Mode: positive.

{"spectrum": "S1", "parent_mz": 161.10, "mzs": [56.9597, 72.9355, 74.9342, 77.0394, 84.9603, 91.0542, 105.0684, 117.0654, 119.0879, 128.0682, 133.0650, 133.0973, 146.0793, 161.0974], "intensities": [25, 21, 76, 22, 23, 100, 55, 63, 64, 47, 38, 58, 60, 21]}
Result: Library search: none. Formula: undetermined. Retention time: 773 s.

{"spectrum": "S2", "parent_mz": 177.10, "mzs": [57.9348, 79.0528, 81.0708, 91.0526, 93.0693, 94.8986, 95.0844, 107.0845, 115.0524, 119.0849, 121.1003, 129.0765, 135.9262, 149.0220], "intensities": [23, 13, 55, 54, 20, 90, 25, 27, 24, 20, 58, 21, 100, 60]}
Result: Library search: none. Formula: undetermined. Retention time: 774 s.

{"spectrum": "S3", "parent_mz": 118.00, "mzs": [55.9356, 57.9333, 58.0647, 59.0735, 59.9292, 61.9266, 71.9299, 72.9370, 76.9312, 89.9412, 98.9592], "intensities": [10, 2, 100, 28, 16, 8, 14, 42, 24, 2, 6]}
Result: Reads as inorganic or metal-containing ion. This scan alone may not settle the call. Confidence 0.78. Retention time: 774 s.

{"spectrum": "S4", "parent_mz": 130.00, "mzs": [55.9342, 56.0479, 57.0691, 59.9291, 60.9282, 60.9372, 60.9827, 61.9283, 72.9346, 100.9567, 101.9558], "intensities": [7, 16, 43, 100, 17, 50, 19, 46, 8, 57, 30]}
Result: Reads as inorganic or metal-containing ion. Confidence 0.80. Retention time: 774 s.

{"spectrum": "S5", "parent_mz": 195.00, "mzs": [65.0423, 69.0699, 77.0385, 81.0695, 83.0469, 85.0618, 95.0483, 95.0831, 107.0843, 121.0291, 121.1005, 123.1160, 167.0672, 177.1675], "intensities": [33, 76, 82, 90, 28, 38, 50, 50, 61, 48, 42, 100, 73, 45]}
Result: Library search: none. Formula: undetermined. Retention time: 774 s.

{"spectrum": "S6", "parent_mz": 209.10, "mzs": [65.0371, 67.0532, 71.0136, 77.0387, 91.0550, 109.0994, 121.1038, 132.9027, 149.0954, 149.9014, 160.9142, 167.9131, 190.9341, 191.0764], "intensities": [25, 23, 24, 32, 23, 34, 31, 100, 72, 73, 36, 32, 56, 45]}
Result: Reads as inorganic or metal-containing ion. This scan alone may not settle the call. Confidence 0.78. Retention time: 774 s.

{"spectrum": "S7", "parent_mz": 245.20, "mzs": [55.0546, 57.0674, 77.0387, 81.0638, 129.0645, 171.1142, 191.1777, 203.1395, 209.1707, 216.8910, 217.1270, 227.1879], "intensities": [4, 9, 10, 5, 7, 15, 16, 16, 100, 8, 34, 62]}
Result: Reads as inorganic or metal-containing ion. This scan alone may not settle the call. Confidence 0.78. Retention time: 774 s.

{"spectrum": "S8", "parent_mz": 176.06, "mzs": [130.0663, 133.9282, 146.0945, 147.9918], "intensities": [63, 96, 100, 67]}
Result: Reads as inorganic or metal-containing ion. This scan alone may not settle the call. Confidence 0.78. Retention time: 775 s.

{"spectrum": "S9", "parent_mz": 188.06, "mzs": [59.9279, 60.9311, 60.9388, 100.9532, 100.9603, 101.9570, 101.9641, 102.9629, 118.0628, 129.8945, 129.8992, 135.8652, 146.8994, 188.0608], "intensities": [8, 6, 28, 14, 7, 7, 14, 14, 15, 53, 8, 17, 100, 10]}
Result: Reads as inorganic or metal-containing ion. This scan alone may not settle the call. Confidence 0.78. Retention time: 775 s.

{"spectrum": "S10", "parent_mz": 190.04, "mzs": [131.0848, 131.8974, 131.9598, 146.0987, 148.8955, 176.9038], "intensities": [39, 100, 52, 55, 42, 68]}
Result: Reads as inorganic or metal-containing ion. This scan alone may not settle the call. Confidence 0.78. Retention time: 775 s.

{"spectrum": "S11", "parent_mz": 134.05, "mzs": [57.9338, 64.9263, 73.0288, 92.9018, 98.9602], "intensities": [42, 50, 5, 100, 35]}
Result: Reads as inorganic or metal-containing ion. Confidence 0.80. Retention time: 775 s.

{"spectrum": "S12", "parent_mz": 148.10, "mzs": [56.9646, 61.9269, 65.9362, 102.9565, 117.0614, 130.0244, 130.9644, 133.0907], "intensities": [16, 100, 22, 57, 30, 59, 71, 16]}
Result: Reads as inorganic or metal-containing ion. This scan alone may not settle the call. Confidence 0.78. Retention time: 775 s.

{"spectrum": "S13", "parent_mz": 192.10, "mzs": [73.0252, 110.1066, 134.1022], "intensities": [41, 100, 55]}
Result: Reads as inorganic or metal-containing ion. This scan alone may not settle the call. Confidence 0.78. The spectrum may be mixed. Retention time: 775 s.

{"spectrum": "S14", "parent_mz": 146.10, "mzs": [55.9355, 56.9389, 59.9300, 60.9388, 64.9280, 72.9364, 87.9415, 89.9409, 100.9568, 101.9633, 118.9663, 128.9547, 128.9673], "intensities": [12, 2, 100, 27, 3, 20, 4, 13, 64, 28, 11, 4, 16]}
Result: Reads as inorganic or metal-containing ion. Confidence 0.80. Retention time: 776 s.

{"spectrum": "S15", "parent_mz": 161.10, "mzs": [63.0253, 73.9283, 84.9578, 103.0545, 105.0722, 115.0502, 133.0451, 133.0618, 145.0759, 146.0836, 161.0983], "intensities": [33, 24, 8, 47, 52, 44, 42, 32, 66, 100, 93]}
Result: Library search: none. Formula: undetermined. Retention time: 776 s.

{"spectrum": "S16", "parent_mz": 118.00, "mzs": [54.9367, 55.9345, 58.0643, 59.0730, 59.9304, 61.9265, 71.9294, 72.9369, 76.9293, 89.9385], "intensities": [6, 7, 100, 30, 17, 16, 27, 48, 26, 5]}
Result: Reads as inorganic or metal-containing ion. This scan alone may not settle the call. Confidence 0.78. Retention time: 776 s.

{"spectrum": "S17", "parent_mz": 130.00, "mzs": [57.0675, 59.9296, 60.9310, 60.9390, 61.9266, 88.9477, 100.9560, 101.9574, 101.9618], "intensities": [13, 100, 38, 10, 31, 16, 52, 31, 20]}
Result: Reads as inorganic or metal-containing ion. Confidence 0.80. Retention time: 776 s.

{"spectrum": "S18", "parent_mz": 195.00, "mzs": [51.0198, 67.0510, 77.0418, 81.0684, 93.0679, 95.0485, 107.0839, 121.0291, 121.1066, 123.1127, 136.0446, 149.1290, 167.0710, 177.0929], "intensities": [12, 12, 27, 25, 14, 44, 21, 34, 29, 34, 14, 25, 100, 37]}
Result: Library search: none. Formula: undetermined. Retention time: 777 s.

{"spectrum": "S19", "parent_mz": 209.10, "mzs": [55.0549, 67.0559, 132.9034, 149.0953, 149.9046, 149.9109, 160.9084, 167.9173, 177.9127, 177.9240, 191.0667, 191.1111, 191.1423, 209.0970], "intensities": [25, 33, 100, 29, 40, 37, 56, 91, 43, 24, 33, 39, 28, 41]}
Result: Reads as inorganic or metal-containing ion. This scan alone may not settle the call. Confidence 0.78. The spectrum may be mixed. Retention time: 777 s.

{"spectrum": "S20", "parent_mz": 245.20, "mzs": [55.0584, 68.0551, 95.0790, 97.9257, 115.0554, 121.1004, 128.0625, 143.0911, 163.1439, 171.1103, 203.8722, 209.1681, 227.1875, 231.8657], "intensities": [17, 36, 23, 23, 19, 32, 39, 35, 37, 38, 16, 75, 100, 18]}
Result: Reads as inorganic or metal-containing ion. This scan alone may not settle the call. Confidence 0.78. Retention time: 777 s.

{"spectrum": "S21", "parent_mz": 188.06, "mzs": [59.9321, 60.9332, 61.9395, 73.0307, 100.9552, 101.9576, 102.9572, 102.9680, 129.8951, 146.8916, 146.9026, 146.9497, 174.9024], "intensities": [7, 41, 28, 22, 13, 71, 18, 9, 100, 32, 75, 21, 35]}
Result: Reads as inorganic or metal-containing ion. This scan alone may not settle the call. Confidence 0.78. Retention time: 777 s.

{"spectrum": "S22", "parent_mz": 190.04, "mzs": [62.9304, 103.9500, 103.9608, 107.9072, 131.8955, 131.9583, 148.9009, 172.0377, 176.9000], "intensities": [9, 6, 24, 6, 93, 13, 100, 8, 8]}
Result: Reads as inorganic or metal-containing ion. This scan alone may not settle the call. Confidence 0.78. Retention time: 777 s.

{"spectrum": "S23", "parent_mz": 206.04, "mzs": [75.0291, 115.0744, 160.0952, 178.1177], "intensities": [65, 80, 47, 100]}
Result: Reads as siloxane background ion. This scan alone may not settle the call. Confidence 0.93. Retention time: 778 s.

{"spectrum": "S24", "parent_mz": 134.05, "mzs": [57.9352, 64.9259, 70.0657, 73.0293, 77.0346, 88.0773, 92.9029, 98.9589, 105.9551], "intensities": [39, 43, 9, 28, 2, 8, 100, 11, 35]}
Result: Reads as inorganic or metal-containing ion. Confidence 0.80. Retention time: 778 s.

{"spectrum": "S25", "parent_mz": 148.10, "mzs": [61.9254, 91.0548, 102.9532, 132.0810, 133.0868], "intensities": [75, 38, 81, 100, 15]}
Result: Reads as inorganic or metal-containing ion. This scan alone may not settle the call. Confidence 0.78. Retention time: 778 s.

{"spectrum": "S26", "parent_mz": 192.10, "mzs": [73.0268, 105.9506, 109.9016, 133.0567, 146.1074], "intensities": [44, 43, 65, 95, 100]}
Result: Reads as inorganic or metal-containing ion. This scan alone may not settle the call. Confidence 0.78. Retention time: 778 s.

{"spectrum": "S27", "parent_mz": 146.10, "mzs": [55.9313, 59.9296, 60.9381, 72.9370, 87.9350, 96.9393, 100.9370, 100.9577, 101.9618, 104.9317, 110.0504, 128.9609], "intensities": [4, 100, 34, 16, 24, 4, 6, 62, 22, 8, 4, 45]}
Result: Reads as inorganic or metal-containing ion. Confidence 0.80. Retention time: 778 s.

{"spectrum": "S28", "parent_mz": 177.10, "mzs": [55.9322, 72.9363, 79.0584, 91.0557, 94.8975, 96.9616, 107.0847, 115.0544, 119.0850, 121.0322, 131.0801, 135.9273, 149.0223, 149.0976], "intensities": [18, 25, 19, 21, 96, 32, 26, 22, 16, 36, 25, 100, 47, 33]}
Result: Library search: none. Formula: undetermined. Retention time: 778 s.

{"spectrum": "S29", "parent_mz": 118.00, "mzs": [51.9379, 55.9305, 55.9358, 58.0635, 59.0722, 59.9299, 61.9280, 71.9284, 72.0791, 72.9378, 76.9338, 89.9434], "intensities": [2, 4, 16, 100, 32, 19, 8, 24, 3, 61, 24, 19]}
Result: Reads as inorganic or metal-containing ion. This scan alone may not settle the call. Confidence 0.78. Retention time: 778 s.

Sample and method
Organism or sample type: Mus musculus
MS platform: ABI Sciex 5600 TripleTOF
Study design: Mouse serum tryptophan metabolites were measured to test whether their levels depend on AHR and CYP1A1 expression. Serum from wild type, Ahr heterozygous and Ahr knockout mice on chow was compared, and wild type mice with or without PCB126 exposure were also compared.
Material: serum
Treatment: untreated control
Genotype: wild type
Sample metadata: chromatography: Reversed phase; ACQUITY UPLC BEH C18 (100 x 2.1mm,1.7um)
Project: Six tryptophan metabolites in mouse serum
